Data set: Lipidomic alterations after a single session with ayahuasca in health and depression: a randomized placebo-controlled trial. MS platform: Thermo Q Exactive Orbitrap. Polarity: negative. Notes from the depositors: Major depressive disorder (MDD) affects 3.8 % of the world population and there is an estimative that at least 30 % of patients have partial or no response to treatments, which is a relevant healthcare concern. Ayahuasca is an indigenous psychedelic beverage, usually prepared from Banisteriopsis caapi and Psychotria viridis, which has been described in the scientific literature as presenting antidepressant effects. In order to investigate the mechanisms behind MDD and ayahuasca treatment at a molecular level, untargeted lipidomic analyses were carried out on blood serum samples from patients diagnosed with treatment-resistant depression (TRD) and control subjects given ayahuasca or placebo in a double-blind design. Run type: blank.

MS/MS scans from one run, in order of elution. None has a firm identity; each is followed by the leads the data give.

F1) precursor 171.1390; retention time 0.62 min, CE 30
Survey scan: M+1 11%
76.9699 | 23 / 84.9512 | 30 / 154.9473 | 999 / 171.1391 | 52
C10H19O2-; most likely C10H20O2 as [M-H]-. No structure assigned. Some main peaks are unassigned, so the spectrum may be mixed.

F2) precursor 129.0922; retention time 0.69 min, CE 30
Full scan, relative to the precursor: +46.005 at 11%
57.0345 | 60 <C3H5O- (C4H8O lost)> / 59.0138 | 538 <C2H3O2- (C5H10 lost)> / 60.0171 | 32 / 61.9883 | 757
68.9981 | 36 / 83.0502 | 166 <C5H7O- (C2H6O lost)> / 84.0534 | 22 / 85.0295 | 392 <C4H5O2- (C3H8 lost)>
85.0659 | 233 <C5H9O- (C2H4O lost)> / 86.0244 | 29 / 86.0325 | 38 / 87.0451 | 103 <C4H7O2- (C3H6 lost)>
98.9556 | 47 / 104.9347 | 24 / 111.0450 | 148 / 126.9048 | 56
126.9872 | 53 / 129.0921 | 999 <C7H13O2- precursor>
Ion formula C7H13O2-; adduct and structure open.

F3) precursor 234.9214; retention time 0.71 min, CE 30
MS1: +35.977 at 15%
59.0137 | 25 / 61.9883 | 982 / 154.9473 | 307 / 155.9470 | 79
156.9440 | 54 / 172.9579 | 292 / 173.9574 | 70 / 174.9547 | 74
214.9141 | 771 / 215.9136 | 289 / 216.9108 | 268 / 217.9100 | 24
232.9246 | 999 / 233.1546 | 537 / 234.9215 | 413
Reads as inorganic or metal-containing ion.

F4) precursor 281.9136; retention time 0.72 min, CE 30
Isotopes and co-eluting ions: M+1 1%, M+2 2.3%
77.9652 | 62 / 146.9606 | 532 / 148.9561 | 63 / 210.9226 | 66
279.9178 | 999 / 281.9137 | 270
Reads as inorganic or metal-containing ion.

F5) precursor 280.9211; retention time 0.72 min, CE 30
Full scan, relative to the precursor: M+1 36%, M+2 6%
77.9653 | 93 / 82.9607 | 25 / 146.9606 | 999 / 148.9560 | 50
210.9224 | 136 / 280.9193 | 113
[M-H]- of C2HF6NO4S2, probably O=S(=O)(NS(=O)(=O)C(F)(F)F)C(F)(F)F. What was isolated is the M+1 isotope of that ion.

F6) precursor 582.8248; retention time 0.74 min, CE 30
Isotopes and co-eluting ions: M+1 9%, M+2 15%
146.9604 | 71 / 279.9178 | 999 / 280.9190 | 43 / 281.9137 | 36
Reads as inorganic or metal-containing ion.

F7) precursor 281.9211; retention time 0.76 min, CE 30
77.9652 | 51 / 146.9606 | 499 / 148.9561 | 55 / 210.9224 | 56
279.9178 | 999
Reads as inorganic or metal-containing ion. The spectrum may be mixed.

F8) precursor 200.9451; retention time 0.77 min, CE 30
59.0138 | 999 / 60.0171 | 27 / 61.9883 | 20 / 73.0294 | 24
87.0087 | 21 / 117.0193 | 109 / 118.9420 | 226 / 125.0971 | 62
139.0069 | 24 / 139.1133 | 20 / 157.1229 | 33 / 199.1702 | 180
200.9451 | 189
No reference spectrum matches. No confident formula.
